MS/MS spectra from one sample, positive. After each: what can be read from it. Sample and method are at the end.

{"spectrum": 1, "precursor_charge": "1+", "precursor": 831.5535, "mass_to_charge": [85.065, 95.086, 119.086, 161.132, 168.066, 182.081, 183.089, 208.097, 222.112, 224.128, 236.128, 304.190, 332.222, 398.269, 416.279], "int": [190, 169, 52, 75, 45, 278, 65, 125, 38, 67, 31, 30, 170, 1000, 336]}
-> Best ion formula, uncertain: C50H75N2O8+. Retention 420 s.
Assigned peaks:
85.065 C5H9O+
95.086 C7H11+
119.086 C9H11+
161.132 C12H17+
168.066 C8H10NO3+
182.081 C9H12NO3+
208.097 C11H14NO3+
224.128 C12H18NO3+
332.222 C20H30NO3+
398.269 C25H36NO3+
416.279 C25H38NO4+

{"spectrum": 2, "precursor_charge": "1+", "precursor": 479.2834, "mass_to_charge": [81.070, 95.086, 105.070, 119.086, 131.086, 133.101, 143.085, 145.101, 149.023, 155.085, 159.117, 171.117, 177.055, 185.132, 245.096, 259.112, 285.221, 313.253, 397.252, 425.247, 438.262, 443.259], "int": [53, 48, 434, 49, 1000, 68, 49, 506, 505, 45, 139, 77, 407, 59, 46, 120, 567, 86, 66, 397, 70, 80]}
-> By mass alone: 171.117 C13H15+, 159.117 C12H15+, 145.101 C11H13+, 133.101 C10H13+, 131.086 C10H11+, 105.070 C8H9+, 81.070 C6H9+. Retention 420 s.

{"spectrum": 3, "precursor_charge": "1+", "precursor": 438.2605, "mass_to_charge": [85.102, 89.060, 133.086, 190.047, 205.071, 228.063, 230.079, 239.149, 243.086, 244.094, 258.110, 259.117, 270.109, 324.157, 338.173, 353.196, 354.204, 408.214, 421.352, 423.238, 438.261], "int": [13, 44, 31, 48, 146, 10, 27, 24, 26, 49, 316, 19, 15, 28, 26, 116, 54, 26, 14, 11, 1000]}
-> Tentatively Piericidin-A1-CD, CC=C(C)C(O)C(C)C=C(C)C=CCC(C)=CCc1[nH]c(OC)c(OC)c(=O)c1C (C25H37NO4, [M+Na]+). Class: Prenol lipids. Retention 421 s.
Chance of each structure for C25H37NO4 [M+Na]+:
Piericidin-A1-CD, CC=C(C)C(O)C(C)C=C(C)C=CCC(C)=CCc1[nH]c(OC)c(OC)c(=O)c1C (0.51)
CC=C(C)C(O)C(C)C=CC(C)=CCC(C)=CCc1[nH]c(OC)c(OC)c(=O)c1C (0.09)
CC=CC(OC)C(C)C=C(C)C=CCC(C)=CCc1[nH]c(OC)c(OC)c(=O)c1C (0.05)
other (0.35)
Assigned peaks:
190.047 C8H9NNaO3+
205.071 C9H12NNaO3+•
230.079 C11H13NNaO3+
244.094 C12H15NNaO3+
258.110 C13H17NNaO3+
270.109 C14H17NNaO3+
324.157 C18H23NNaO3+
338.173 C19H25NNaO3+
353.196 C20H28NNaO3+•
354.204 C20H29NNaO3+ (loss of C5H8O)
408.214 C23H31NNaO4+ (loss of C2H6)
438.261 C25H37NNaO4+ precursor

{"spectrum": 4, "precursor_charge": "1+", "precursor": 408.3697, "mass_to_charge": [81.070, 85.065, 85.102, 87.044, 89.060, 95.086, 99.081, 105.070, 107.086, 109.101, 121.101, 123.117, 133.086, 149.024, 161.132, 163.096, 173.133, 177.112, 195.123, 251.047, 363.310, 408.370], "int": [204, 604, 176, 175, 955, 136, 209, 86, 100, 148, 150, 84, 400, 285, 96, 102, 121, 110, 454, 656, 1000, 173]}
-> C22H50NO5+; most likely C22H46O5 as [M+NH4]+. No structure assigned. A better scan would help confirm this. Retention 421 s.
Chance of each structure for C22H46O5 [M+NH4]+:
2-[2-[2-(2-tetradecoxyethoxy)ethoxy]ethoxy]ethanol, CCCCCCCCCCCCCCOCCOCCOCCOCCO (0.37)
other (0.63)
Assigned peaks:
81.070 C6H9+
85.065 C5H9O+
85.102 C6H13+
87.044 C4H7O2+
95.086 C7H11+
99.081 C6H11O+
105.070 C8H9+
107.086 C8H11+
109.101 C8H13+
121.101 C9H13+
123.117 C9H15+
161.132 C12H17+
163.096 C7H15O4+
173.133 C13H17+
195.123 C8H19O5+
363.310 C20H43O5+ (loss of C2H7N)
408.370 C22H50NO5+ precursor

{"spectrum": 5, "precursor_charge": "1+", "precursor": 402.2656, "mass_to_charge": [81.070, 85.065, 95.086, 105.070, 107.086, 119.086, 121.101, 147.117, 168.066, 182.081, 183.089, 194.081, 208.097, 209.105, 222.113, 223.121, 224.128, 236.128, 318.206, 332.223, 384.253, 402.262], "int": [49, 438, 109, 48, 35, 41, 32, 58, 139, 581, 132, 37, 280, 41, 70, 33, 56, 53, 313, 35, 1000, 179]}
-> [M+H]+ of C24H35NO4; a weak lead is 7-demethylpiericidin a1, CC=C(C)C(O)C(C)C=CC=CCC(C)=CCc1[nH]c(OC)c(OC)c(=O)c1C or something close to it. Retention 421 s.
Chance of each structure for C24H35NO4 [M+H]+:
7-demethylpiericidin a1, CC=C(C)C(O)C(C)C=CC=CCC(C)=CCc1[nH]c(OC)c(OC)c(=O)c1C (0.13)
9'-Demethyl-piericidin A1, CC=C(C)C(O)CC=C(C)C=CCC(C)=CCc1[nH]c(OC)c(OC)c(=O)c1C (0.04)
other (0.83)
Assigned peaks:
81.070 C6H9+
85.065 C5H9O+
95.086 C7H11+
105.070 C8H9+
119.086 C9H11+
147.117 C11H15+
168.066 C8H10NO3+
182.081 C9H12NO3+
183.089 C9H13NO3+•
208.097 C11H14NO3+
222.113 C12H16NO3+
224.128 C12H18NO3+
236.128 C13H18NO3+
318.206 C19H28NO3+ (loss of C5H8O)
384.253 C24H34NO3+ (loss of H2O)
402.262 C24H36NO4+ precursor

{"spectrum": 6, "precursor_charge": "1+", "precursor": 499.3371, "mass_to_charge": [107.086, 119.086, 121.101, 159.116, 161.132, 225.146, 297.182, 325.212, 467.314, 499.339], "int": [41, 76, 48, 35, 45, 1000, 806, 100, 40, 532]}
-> Best ion formula, uncertain: C29H48NaO5+. Another ion of the same compound would help confirm this. Retention 422 s.
Assigned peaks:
107.086 C8H11+
119.086 C9H11+
121.101 C9H13+
161.132 C12H17+
225.146 C11H22NaO3+
297.182 C18H26NaO2+
467.314 C28H44NaO4+ (loss of CH4O)
499.339 C29H48NaO5+ precursor

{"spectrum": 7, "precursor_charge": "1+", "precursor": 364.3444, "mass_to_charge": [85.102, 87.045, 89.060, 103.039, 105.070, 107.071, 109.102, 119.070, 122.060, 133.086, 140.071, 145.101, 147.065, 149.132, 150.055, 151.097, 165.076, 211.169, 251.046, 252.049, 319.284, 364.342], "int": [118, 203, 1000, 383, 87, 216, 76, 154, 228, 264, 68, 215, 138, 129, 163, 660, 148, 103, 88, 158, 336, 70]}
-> C20H46NO4+; most likely C20H42O4 as [M+NH4]+. No structure assigned. Class: Organooxygen compounds. A better scan would help confirm this. Retention 422 s.
Chance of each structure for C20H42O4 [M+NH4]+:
2-[2-(2-tetradecoxyethoxy)ethoxy]ethanol, CCCCCCCCCCCCCCOCCOCCOCCO (0.42)
other (0.58)
Assigned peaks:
85.102 C6H13+
87.045 C4H7O2+
103.039 C4H7O3+
105.070 C8H9+
107.071 C4H11O3+
109.102 C8H13+
119.070 C5H11O3+
149.132 C11H17+
151.097 C6H15O4+
319.284 C18H39O4+ (loss of C2H7N)
364.342 C20H46NO4+ precursor

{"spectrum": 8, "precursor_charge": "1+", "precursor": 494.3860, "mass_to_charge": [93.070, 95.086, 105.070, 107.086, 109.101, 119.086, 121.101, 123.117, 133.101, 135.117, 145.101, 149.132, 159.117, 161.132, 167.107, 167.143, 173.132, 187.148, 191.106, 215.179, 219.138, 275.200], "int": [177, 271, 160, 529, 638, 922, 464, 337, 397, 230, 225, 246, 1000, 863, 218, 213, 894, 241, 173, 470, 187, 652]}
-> C29H52NO5+; most likely C29H48O5 as [M+NH4]+. No structure assigned. Retention 423 s.
Assigned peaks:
93.070 C7H9+
95.086 C7H11+
105.070 C8H9+
107.086 C8H11+
109.101 C8H13+
119.086 C9H11+
121.101 C9H13+
123.117 C9H15+
133.101 C10H13+
135.117 C10H15+
145.101 C11H13+
149.132 C11H17+
159.117 C12H15+
161.132 C12H17+
167.107 C10H15O2+
167.143 C11H19O+
173.132 C13H17+
187.148 C14H19+
191.106 C12H15O2+
215.179 C16H23+
219.138 C14H19O2+
275.200 C18H27O2+

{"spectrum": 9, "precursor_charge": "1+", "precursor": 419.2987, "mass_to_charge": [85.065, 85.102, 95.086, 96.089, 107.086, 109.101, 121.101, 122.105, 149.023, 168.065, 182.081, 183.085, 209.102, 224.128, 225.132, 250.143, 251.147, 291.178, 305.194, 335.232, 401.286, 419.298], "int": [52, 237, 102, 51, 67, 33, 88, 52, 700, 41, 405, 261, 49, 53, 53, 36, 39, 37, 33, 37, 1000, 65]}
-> Neutral losses: H2O to 401.286. By mass alone: 121.101 C9H13+, 107.086 C8H11+, 95.086 C7H11+, 85.102 C6H13+, 85.065 C5H9O+. Retention 424 s.

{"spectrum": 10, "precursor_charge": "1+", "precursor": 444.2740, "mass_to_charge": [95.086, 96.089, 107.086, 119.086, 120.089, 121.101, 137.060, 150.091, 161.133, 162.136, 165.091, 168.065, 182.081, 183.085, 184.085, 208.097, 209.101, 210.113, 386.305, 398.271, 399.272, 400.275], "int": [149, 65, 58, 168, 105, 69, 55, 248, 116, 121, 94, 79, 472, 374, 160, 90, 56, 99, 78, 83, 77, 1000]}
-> The ion is C26H38NO5+. A better scan would help confirm this. Some main peaks are unassigned, so the spectrum may be mixed. Retention 424 s.

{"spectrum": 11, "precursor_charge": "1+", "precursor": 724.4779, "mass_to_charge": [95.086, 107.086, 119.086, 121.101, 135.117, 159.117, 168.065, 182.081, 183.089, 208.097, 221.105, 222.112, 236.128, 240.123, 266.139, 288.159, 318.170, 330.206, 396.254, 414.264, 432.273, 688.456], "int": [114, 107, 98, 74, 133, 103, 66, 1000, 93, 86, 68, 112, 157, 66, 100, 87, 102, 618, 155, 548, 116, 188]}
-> Best ion formula, uncertain: C41H67NNaO8+. Another ion of the same compound would help confirm this. Retention 425 s.
Assigned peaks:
95.086 C7H11+
107.086 C8H11+
119.086 C9H11+
121.101 C9H13+
135.117 C10H15+
159.117 C12H15+
168.065 C8H10NO3+
182.081 C9H12NO3+
208.097 C11H14NO3+
222.112 C12H16NO3+
236.128 C13H18NO3+
240.123 C12H18NO4+
266.139 C14H20NO4+

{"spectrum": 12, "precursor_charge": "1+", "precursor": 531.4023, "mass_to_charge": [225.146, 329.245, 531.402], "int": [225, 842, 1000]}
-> C31H56NaO5+; most likely C31H56O5 as [M+Na]+. No structure assigned. Another ion of the same compound would help confirm this. Retention 426 s.
Assigned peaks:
225.146 C11H22NaO3+
329.245 C20H34NaO2+
531.402 C31H56NaO5+ precursor

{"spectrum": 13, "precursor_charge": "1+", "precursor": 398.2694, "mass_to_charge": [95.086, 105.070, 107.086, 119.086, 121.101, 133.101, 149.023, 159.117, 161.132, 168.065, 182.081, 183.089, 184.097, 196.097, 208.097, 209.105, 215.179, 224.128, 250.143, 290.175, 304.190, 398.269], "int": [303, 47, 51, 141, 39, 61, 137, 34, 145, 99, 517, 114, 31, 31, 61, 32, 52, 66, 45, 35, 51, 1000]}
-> Likely Piericidin-A1-CD, CC=C(C)C(O)C(C)C=C(C)C=CCC(C)=CCc1[nH]c(OC)c(OC)c(=O)c1C or a close isomer (C25H37NO4, [M+H-H2O]+). Class: Prenol lipids. Retention 427 s.
Chance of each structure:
Piericidin-A1-CD, CC=C(C)C(O)C(C)C=C(C)C=CCC(C)=CCc1[nH]c(OC)c(OC)c(=O)c1C as [M+H-H2O]+ (0.17)
CC=C(C)C(O)C(C)C=CC(C)=CCC(C)=CCc1[nH]c(OC)c(OC)c(=O)c1C as [M+H-H2O]+ (0.08)
COc1[nH]c(CC=C(C)CC=CC(C)=CC(C)C=C(C)C(C)O)c(C)c(=O)c1OC as [M+H-H2O]+ (0.07)
COc1[nH]c(CC=C(C)CC=CC(C)=CC(C)C=CC(C)OC)c(C)c(=O)c1OC as [M+H-H2O]+ (0.06)
CC=C(C)C=C(C)C=C(C)C=CCC(C)=CCc1[nH]c(OC)c(OC)c(=O)c1C as [M+H]+ (in silico) (0.03)
other (0.59)
Assigned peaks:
95.086 C7H11+
105.070 C8H9+
107.086 C8H11+
119.086 C9H11+
121.101 C9H13+
133.101 C10H13+
149.023 C8H5O3+
159.117 C12H15+
161.132 C12H17+
168.065 C8H10NO3+
182.081 C9H12NO3+
183.089 C9H13NO3+•
184.097 C9H14NO3+
196.097 C10H14NO3+
208.097 C11H14NO3+
215.179 C16H23+
224.128 C12H18NO3+
250.143 C14H20NO3+
290.175 C17H24NO3+
304.190 C18H26NO3+ (loss of C7H10)
398.269 C25H36NO3+ precursor

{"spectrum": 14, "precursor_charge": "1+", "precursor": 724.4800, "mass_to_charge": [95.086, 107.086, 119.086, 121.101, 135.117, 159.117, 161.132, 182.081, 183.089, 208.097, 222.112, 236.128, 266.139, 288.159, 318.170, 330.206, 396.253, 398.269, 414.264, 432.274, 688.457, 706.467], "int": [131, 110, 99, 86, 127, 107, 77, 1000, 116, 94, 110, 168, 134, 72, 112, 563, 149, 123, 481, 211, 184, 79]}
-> Tentative formulas, best first: C43H66NO8+ (100% of fragment height). Neutral losses: 2 H2O to 688.457. By mass alone: 161.132 C12H17+, 159.117 C12H15+, 135.117 C10H15+, 121.101 C9H13+, 119.086 C9H11+, 107.086 C8H11+, 95.086 C7H11+. Retention 427 s.

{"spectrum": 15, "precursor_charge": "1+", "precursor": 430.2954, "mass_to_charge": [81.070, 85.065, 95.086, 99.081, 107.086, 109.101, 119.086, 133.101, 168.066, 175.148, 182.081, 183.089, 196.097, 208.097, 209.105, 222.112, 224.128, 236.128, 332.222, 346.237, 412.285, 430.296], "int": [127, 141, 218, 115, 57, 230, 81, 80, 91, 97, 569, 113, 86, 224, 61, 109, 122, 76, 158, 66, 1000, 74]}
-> [M+H]+ of C26H39NO4; a weak lead is CC=C(C)C(O)C(C)C=C(C=CCC(C)=CCc1[nH]c(OC)c(OC)c(=O)c1C)CC or something close to it. Class: Prenol lipids. Retention 427 s.
Chance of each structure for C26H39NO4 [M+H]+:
Piericidin A5, CCC=C(C)C(O)C(C)C=C(C)C=CCC(C)=CCc1[nH]c(OC)c(OC)c(=O)c1C (0.14)
CC=C(C)C(O)C(C)C=C(C=CCC(C)=CCc1[nH]c(OC)c(OC)c(=O)c1C)CC (0.06)
Piericidin B, CC=C(C)C(OC)C(C)C=C(C)C=CCC(C)=CCc1nc(OC)c(OC)c(O)c1C (0.05)
Piericidin-A2, CC=C(C)C(O)C(C)C=C(C)C=C(C)CC(C)=CCc1nc(OC)c(OC)c(O)c1C (0.05)
other (0.70)
Assigned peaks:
81.070 C6H9+
85.065 C5H9O+
95.086 C7H11+
99.081 C6H11O+
107.086 C8H11+
109.101 C8H13+
119.086 C9H11+
133.101 C10H13+
168.066 C8H10NO3+
175.148 C13H19+
182.081 C9H12NO3+
183.089 C9H13NO3+•
196.097 C10H14NO3+
208.097 C11H14NO3+
222.112 C12H16NO3+
224.128 C12H18NO3+
236.128 C13H18NO3+
332.222 C20H30NO3+ (loss of C6H10O)
346.237 C21H32NO3+ (loss of C5H8O)
412.285 C26H38NO3+ (loss of H2O)
430.296 C26H40NO4+ precursor

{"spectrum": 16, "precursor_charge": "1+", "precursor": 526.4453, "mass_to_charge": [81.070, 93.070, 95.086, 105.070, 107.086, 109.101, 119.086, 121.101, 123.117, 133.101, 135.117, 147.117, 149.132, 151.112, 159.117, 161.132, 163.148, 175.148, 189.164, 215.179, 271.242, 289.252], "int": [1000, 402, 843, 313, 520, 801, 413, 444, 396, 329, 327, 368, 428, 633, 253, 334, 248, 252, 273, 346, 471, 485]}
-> C31H60NO5+; most likely C31H56O5 as [M+NH4]+. No structure assigned. Retention 427 s.
Assigned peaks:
81.070 C6H9+
93.070 C7H9+
95.086 C7H11+
105.070 C8H9+
107.086 C8H11+
109.101 C8H13+
119.086 C9H11+
121.101 C9H13+
123.117 C9H15+
133.101 C10H13+
135.117 C10H15+
147.117 C11H15+
149.132 C11H17+
151.112 C10H15O+
159.117 C12H15+
161.132 C12H17+
163.148 C12H19+
175.148 C13H19+
189.164 C14H21+
215.179 C16H23+
271.242 C20H31+
289.252 C20H33O+

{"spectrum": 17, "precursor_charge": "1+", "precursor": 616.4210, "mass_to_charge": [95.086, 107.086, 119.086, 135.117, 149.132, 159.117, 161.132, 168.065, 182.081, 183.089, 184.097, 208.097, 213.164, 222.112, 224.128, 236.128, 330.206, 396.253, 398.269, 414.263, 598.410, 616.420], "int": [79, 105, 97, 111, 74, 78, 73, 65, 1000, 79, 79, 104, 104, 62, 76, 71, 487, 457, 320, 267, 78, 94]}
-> Best ion formula, uncertain: C36H58NO7+. Retention 428 s.
Assigned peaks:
95.086 C7H11+
107.086 C8H11+
119.086 C9H11+
135.117 C10H15+
149.132 C11H17+
159.117 C12H15+
161.132 C12H17+
168.065 C8H10NO3+
182.081 C9H12NO3+
184.097 C9H14NO3+
208.097 C11H14NO3+
213.164 C16H21+
222.112 C12H16NO3+
224.128 C12H18NO3+
236.128 C13H18NO3+
330.206 C20H28NO3+
396.253 C25H34NO3+
398.269 C25H36NO3+
414.263 C25H36NO4+
598.410 C36H56NO6+ (loss of H2O)
616.420 C36H58NO7+ precursor

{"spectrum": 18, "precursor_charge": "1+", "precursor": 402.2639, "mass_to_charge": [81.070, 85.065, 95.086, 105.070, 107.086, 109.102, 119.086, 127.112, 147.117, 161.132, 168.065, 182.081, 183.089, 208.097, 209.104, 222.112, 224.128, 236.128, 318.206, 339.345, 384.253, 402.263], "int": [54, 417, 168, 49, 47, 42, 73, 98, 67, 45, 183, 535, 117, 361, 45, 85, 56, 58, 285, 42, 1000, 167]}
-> [M+H]+ of C24H35NO4; a weak lead is 7-demethylpiericidin a1, CC=C(C)C(O)C(C)C=CC=CCC(C)=CCc1[nH]c(OC)c(OC)c(=O)c1C or something close to it. Retention 429 s.
Chance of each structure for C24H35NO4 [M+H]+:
7-demethylpiericidin a1, CC=C(C)C(O)C(C)C=CC=CCC(C)=CCc1[nH]c(OC)c(OC)c(=O)c1C (0.13)
9'-Demethyl-piericidin A1, CC=C(C)C(O)CC=C(C)C=CCC(C)=CCc1[nH]c(OC)c(OC)c(=O)c1C (0.04)
other (0.83)
Assigned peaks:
81.070 C6H9+
85.065 C5H9O+
95.086 C7H11+
105.070 C8H9+
107.086 C8H11+
109.102 C8H13+
119.086 C9H11+
127.112 C8H15O+
147.117 C11H15+
161.132 C12H17+
168.065 C8H10NO3+
182.081 C9H12NO3+
183.089 C9H13NO3+•
208.097 C11H14NO3+
222.112 C12H16NO3+
224.128 C12H18NO3+
236.128 C13H18NO3+
318.206 C19H28NO3+ (loss of C5H8O)
384.253 C24H34NO3+ (loss of H2O)
402.263 C24H36NO4+ precursor

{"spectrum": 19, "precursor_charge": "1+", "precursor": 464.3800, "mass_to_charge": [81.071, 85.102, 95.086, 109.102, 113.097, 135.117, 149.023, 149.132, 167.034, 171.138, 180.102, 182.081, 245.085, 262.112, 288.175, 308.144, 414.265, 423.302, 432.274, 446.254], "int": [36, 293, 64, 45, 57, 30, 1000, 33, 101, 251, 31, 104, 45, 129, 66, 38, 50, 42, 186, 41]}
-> By mass alone: 113.097 C7H13O+, 95.086 C7H11+, 85.102 C6H13+. Retention 430 s.

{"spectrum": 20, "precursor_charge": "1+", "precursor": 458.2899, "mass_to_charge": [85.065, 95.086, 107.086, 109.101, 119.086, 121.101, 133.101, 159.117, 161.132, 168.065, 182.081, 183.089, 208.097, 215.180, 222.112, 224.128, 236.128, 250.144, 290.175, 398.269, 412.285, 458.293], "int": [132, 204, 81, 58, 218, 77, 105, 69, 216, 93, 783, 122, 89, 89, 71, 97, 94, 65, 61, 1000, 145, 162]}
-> [M+H]+ of C27H39NO5; a weak lead is CC=C(C)C(O)C(C)C=C(C)C=CCC(C)=CCc1nc(OC)c(OC)c(OC(C)=O)c1C or something close to it. Class: Prenol lipids. Retention 432 s.
Chance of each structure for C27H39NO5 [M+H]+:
CC=C(C)C(O)C(C)C=C(C)C=CCC(C)=CCc1nc(OC)c(OC)c(OC(C)=O)c1C (0.12)
other (0.88)
Assigned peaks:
85.065 C5H9O+
95.086 C7H11+
107.086 C8H11+
109.101 C8H13+
119.086 C9H11+
121.101 C9H13+
133.101 C10H13+
159.117 C12H15+
161.132 C12H17+
168.065 C8H10NO3+
182.081 C9H12NO3+
183.089 C9H13NO3+•
208.097 C11H14NO3+
215.180 C16H23+
222.112 C12H16NO3+
224.128 C12H18NO3+
236.128 C13H18NO3+
250.144 C14H20NO3+
290.175 C17H24NO3+
398.269 C25H36NO3+ (loss of C2H4O2)
412.285 C26H38NO3+ (loss of CH2O2)
458.293 C27H40NO5+ precursor

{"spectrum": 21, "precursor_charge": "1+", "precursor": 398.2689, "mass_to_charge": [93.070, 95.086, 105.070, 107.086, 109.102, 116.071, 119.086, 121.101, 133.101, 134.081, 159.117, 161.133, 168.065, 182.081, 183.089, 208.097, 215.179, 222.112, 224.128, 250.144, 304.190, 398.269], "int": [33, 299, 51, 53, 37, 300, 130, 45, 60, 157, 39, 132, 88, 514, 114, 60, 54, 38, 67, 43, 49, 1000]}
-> Likely Piericidin-A1-CD, CC=C(C)C(O)C(C)C=C(C)C=CCC(C)=CCc1[nH]c(OC)c(OC)c(=O)c1C or a close isomer (C25H37NO4, [M+H-H2O]+). Class: Prenol lipids. Retention 433 s.
Chance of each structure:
Piericidin-A1-CD, CC=C(C)C(O)C(C)C=C(C)C=CCC(C)=CCc1[nH]c(OC)c(OC)c(=O)c1C as [M+H-H2O]+ (0.33)
CC=C(C)C(O)C(C)C=CC(C)=CCC(C)=CCc1[nH]c(OC)c(OC)c(=O)c1C as [M+H-H2O]+ (0.08)
COc1[nH]c(CC=C(C)CC=CC(C)=CC(C)C=C(C)C(C)O)c(C)c(=O)c1OC as [M+H-H2O]+ (0.07)
COc1[nH]c(CC=C(C)CC=CC(C)=CC(C)C=CC(C)OC)c(C)c(=O)c1OC as [M+H-H2O]+ (0.06)
CC=C(C)C=C(C)C=C(C)C=CCC(C)=CCc1[nH]c(OC)c(OC)c(=O)c1C as [M+H]+ (in silico) (0.03)
other (0.43)
Assigned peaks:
93.070 C7H9+
95.086 C7H11+
105.070 C8H9+
107.086 C8H11+
109.102 C8H13+
116.071 C5H10NO2+
119.086 C9H11+
121.101 C9H13+
133.101 C10H13+
134.081 C5H12NO3+
159.117 C12H15+
161.133 C12H17+
168.065 C8H10NO3+
182.081 C9H12NO3+
183.089 C9H13NO3+•
208.097 C11H14NO3+
215.179 C16H23+
222.112 C12H16NO3+
224.128 C12H18NO3+
250.144 C14H20NO3+
304.190 C18H26NO3+ (loss of C7H10)
398.269 C25H36NO3+ precursor

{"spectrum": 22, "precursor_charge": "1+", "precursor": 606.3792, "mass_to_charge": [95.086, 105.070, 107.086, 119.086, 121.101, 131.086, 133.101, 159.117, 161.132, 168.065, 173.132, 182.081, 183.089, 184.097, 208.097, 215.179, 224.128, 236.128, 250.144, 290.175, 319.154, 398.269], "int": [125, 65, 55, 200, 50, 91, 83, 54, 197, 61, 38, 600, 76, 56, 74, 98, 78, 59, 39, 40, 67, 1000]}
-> Tentative formulas, best first: C37H52NO6+ (100% of fragment height); C30H57NO9P+ (100% of fragment height). By mass alone: 161.132 C12H17+, 159.117 C12H15+, 133.101 C10H13+, 131.086 C10H11+, 119.086 C9H11+, 107.086 C8H11+, 105.070 C8H9+, 95.086 C7H11+. Retention 434 s.

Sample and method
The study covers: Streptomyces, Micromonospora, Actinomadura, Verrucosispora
Instrument: Q Exactive
Study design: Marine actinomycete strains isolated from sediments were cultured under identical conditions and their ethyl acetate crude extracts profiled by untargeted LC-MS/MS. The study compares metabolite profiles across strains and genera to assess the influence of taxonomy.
Method: Q Exactive, C18, positive mode
Time: 7 days
Material: bacterial culture crude extract
Extract: ethyl acetate
Strain: PTE-034
Medium: medium A1
Dataset: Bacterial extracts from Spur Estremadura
